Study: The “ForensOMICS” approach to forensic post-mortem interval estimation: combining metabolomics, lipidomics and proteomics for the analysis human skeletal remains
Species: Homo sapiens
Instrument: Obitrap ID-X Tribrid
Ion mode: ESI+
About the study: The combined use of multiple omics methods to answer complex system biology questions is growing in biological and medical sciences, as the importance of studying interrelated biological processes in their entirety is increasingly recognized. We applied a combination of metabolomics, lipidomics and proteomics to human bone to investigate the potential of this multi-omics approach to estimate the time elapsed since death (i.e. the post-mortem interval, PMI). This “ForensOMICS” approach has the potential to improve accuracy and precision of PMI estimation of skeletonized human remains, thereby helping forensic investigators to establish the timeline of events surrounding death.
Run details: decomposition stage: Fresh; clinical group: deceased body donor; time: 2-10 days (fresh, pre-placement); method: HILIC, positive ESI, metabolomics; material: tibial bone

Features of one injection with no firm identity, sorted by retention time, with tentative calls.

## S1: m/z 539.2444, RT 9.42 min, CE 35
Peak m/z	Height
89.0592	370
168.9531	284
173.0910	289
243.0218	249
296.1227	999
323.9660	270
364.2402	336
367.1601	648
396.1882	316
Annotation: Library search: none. Formula: undetermined.

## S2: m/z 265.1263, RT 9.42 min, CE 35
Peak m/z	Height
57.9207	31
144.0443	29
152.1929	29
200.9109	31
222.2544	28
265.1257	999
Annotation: Composition C10H18N4NaO3+; not identified further. Another ion of the same compound would help confirm this.

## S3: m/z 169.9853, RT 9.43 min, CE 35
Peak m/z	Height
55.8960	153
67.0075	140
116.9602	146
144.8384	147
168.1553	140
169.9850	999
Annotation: Likely inorganic or metal-containing ion.

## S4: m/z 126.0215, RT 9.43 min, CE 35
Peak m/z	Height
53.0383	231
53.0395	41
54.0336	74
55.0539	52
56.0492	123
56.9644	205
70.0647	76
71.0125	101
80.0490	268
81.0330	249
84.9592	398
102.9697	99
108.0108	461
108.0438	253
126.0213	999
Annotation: Likely Taurine, NCCS(=O)(=O)O (C2H7NO3S, [M+H]+). The spectrum may be mixed.

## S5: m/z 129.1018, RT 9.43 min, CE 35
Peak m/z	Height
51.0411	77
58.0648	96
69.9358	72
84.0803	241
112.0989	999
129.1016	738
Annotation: Ion C6H13N2O+, likely [M+H]+ of C6H12N2O; structure open.
Peak formulas, by exact mass: 129.1016 C6H13N2O+ precursor; 84.0803 C5H10N+; 58.0648 C3H8N+
Chance of each structure for C6H12N2O [M+H]+: 0.18 NC1CCCCNC1=O; 0.05 4-hydroxy-1,5-dimethyl-2,3-dihydropyrazine, CC1=CN(C)CCN1O; 0.04 N-(1-methylpiperidin-3-ylidene)hydroxylamine, CN1CCCC(=NO)C1; 0.73 not listed

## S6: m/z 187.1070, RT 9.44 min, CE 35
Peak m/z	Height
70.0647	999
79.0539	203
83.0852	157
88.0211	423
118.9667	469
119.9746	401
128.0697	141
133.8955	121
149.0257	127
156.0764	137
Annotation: Ion C8H15N2O3+, likely [M+H]+ of C8H14N2O3; structure open. Some main peaks are unassigned, so the spectrum may be mixed.

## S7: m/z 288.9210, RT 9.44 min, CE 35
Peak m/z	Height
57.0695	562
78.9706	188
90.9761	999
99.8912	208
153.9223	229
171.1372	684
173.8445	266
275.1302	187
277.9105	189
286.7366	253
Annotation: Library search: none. Formula: undetermined.

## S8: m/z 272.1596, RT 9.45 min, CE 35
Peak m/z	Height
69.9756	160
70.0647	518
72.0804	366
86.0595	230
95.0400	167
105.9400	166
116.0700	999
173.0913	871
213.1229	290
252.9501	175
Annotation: [M+H]+ of C12H21N3O4; a weak lead is Val-Gly-Pro, CC(C)C(N)C(=O)NCC(=O)N1CCCC1C(=O)O or something close to it. Class: Polypeptides.
Peak formulas, by exact mass: 213.1229 C10H17N2O3+; 173.0913 C7H13N2O3+; 116.0700 C5H10NO2+; 86.0595 C4H8NO+; 72.0804 C4H10N+; 70.0647 C4H8N+
Chance of each structure for C12H21N3O4 [M+H]+: 0.56 Val-Gly-Pro, CC(C)C(N)C(=O)NCC(=O)N1CCCC1C(=O)O; 0.44 not listed

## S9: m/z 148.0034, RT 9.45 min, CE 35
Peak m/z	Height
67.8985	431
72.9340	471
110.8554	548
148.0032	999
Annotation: Composition C2H7NNaO3S+; not identified further. Another ion of the same compound would help confirm this. Some main peaks are unassigned, so the spectrum may be mixed.

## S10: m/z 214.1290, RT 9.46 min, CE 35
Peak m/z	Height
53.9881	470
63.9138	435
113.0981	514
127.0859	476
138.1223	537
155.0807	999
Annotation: Composition C8H16N5O2+; not identified further. This scan alone may not settle the call. The spectrum may be mixed.

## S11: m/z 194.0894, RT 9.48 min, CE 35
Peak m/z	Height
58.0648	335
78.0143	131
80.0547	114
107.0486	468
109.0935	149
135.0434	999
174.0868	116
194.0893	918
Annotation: Ion formula probably C7H13N3NaO2+.

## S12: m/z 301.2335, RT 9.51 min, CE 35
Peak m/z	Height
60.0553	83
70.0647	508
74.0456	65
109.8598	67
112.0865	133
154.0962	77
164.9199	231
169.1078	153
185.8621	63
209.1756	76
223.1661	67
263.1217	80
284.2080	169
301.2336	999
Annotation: Ion C13H29N6O2+, likely [M+H]+ of C13H28N6O2; structure open. Class: Carboxylic acids and derivatives. This scan alone may not settle the call.
Peak formulas, by exact mass: 301.2336 C13H29N6O2+ precursor; 223.1661 C10H19N6+; 209.1756 C11H21N4+; 169.1078 C7H13N4O+; 154.0962 C7H12N3O+; 112.0865 C5H10N3+; 70.0647 C4H8N+
Chance of each structure for C13H28N6O2 [M+H]+: 0.08 CC(C)CCNC(=O)CNC(=O)C(N)CCCN=C(N)N (in silico); 0.07 CCC(C)CNC(=O)CNC(=O)C(N)CCCN=C(N)N (in silico); 0.85 not listed

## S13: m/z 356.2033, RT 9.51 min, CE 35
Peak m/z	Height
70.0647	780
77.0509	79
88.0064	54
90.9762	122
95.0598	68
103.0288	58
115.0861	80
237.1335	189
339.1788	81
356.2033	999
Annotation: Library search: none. Formula: undetermined.

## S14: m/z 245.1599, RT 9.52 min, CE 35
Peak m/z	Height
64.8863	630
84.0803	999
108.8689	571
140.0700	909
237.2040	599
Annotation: Ion formula probably C10H21N4O3+. This scan alone may not settle the call.
Peak formulas, by exact mass: 140.0700 C7H10NO2+; 84.0803 C5H10N+

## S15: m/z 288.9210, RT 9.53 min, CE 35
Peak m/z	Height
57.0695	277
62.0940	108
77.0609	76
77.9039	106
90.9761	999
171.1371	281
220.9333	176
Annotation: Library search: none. Formula: undetermined.

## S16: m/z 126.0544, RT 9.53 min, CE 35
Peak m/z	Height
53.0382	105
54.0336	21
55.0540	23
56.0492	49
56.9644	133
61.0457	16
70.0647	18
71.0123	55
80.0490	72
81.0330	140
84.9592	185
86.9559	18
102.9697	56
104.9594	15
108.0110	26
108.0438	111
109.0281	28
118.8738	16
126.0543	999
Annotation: Ion C6H8NO2+, likely [M+H]+ of C6H7NO2; structure open.
Peak formulas, by exact mass: 126.0543 C6H8NO2+ precursor; 109.0281 C6H5O2+; 108.0438 C6H6NO+; 81.0330 C5H5O+; 80.0490 C5H6N+; 71.0123 C3H3O2+; 70.0647 C4H8N+; 56.0492 C3H6N+; 55.0540 C4H7+; 54.0336 C3H4N+; 53.0382 C4H5+
Chance of each structure for C6H7NO2 [M+H]+: 0.09 7-methyl-4H-1,4-oxazepin-5-one, CC1=CC(=O)NC=CO1; 0.06 2-methyl-4H-1,4-oxazepin-5-one, CC1=CNC(=O)C=CO1; 0.04 Cc1occc(=O)c1N (in silico); 0.03 2-methyl-1,4-oxazepin-6-ol, CC1=CN=CC(O)=CO1; 0.03 Cc1c(N)occc1=O (in silico); 0.75 not listed

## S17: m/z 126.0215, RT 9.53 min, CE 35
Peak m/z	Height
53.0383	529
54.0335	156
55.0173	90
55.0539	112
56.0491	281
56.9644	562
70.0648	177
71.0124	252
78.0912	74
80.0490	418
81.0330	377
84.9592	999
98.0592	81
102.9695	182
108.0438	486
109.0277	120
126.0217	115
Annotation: Composition C2H8NO3S+; not identified further. The spectrum may be mixed.

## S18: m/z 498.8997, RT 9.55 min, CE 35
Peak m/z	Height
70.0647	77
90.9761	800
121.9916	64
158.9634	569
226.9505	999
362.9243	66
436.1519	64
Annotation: Probably not a sample metabolite as such: salt cluster ion, C7H3O10F6Na6+.

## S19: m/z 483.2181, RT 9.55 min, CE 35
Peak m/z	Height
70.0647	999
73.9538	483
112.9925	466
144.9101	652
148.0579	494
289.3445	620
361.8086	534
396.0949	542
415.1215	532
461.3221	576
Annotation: Ion formula probably C20H31N6O8+. Another ion of the same compound would help confirm this. Some main peaks are unassigned, so the spectrum may be mixed. The spectrum may be mixed.

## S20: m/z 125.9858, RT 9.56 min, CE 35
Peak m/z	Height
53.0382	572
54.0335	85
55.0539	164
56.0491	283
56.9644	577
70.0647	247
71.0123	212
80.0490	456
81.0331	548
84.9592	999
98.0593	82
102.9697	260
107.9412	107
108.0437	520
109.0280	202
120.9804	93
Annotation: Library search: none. Formula: undetermined. The spectrum may be mixed.

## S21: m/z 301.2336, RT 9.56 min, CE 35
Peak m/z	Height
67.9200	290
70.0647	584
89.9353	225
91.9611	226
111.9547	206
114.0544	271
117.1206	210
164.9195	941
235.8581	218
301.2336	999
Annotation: Composition C13H29N6O2+; not identified further. This scan alone may not settle the call.

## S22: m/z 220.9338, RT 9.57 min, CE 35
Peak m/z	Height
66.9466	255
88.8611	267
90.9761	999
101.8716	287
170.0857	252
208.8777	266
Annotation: Likely inorganic or metal-containing ion.
